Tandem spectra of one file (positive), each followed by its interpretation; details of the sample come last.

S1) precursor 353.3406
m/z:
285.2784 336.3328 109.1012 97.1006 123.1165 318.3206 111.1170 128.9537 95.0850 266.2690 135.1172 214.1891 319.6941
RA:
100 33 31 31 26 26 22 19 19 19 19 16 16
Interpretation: Likely formula C23H44O2 ([M+H]+, ion C23H45O2+). Eluted at 43.9 min.
Assigned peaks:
95.0850 = C7H11+
97.1006 = C7H13+
109.1012 = C8H13+
111.1170 = C8H15+
123.1165 = C9H15+
135.1172 = C10H15+
285.2784 = C18H37O2+ (C5H8 lost)

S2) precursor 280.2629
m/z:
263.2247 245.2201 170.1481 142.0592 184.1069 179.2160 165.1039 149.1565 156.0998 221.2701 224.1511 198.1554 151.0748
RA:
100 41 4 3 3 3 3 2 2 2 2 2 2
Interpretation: The ion is C18H34NO+. This scan alone may not settle the call. Eluted at 44.3 min.

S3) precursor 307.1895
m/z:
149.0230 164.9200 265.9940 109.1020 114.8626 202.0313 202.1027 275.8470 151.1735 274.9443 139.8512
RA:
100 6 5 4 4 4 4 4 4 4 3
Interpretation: Likely formula C18H26O4 ([M+H]+, ion C18H27O4+). Likely class: Benzene and substituted derivatives. This scan alone may not settle the call. Eluted at 44.5 min.
Assigned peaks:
109.1020 = C8H13+
149.0230 = C8H5O3+
Structure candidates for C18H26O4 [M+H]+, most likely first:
Dipentyl phthalate, CCCCCOC(=O)c1ccccc1C(=O)OCCCCC: 0.30
Monoisodecyl phthalate, CC(C)CCCCCCCOC(=O)c1ccccc1C(=O)O: 0.03
2-{[(6-ethyloctyl)oxy]carbonyl}benzoic acid, CCC(CC)CCCCCOC(=O)c1ccccc1C(=O)O: 0.03
other: 0.64

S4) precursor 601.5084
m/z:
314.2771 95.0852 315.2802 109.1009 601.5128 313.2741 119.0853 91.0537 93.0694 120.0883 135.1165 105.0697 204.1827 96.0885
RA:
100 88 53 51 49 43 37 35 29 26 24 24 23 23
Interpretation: Low-mass fragments fit 135.1165 C10H15+, 119.0853 C9H11+, 109.1009 C8H13+, 105.0697 C8H9+, 95.0852 C7H11+, 93.0694 C7H9+, 91.0537 C7H7+. Eluted at 44.8 min.

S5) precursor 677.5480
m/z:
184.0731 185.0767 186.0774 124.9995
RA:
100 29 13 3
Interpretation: Reads as inorganic or metal-containing ion. This scan alone may not settle the call. Eluted at 44.9 min.

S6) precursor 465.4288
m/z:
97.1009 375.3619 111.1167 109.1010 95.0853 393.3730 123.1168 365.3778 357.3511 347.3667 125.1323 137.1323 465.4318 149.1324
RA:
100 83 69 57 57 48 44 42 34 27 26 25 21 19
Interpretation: Tentative composition C30H57O3+. Eluted at 45.1 min.
Assigned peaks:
95.0853 = C7H11+
97.1009 = C7H13+
109.1010 = C8H13+
111.1167 = C8H15+
123.1168 = C9H15+
125.1323 = C9H17+
137.1323 = C10H17+
149.1324 = C11H17+
347.3667 = C25H47+
365.3778 = C25H49O+
375.3619 = C26H47O+ (C4H10O2 lost)
393.3730 = C26H49O2+ (C4H8O lost)
465.4318 = precursor

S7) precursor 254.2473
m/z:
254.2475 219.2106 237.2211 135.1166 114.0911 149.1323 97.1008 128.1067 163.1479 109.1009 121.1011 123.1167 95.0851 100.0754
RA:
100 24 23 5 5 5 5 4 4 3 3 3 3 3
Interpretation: A weak lead: FA 16:1 amide, C16H31NO, [M+H]+. Eluted at 45.2 min.
Assigned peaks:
95.0851 = C7H11+
97.1008 = C7H13+
100.0754 = C5H10NO+
109.1009 = C8H13+
114.0911 = C6H12NO+
121.1011 = C9H13+
123.1167 = C9H15+
128.1067 = C7H14NO+
135.1166 = C10H15+
219.2106 = C16H27+ (H2O + NH3 lost)
237.2211 = C16H29O+ (NH3 lost)
254.2475 = precursor

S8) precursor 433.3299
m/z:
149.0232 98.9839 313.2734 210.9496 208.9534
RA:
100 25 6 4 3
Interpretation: Tentative composition C27H45O4+. Eluted at 45.3 min.
Assigned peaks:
149.0232 = C8H5O3+
313.2734 = C19H37O3+
Structure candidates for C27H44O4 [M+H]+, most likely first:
2-O-decyl 1-O-nonyl benzene-1,2-dicarboxylate, CCCCCCCCCCOC(=O)c1ccccc1C(=O)OCCCCCCCCC: 0.16
other: 0.84

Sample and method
Sample origin: Homo sapiens
Mass spectrometer: LTQ Orbitrap Velos
Preparation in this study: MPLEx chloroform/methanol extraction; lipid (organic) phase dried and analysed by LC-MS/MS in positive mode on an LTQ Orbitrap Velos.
Treatment: MERS-CoV delta4b mutant infection
Material: Calu-3 2B4 cells
Method: lipidomics, positive mode
Time: 3 hours
Dataset: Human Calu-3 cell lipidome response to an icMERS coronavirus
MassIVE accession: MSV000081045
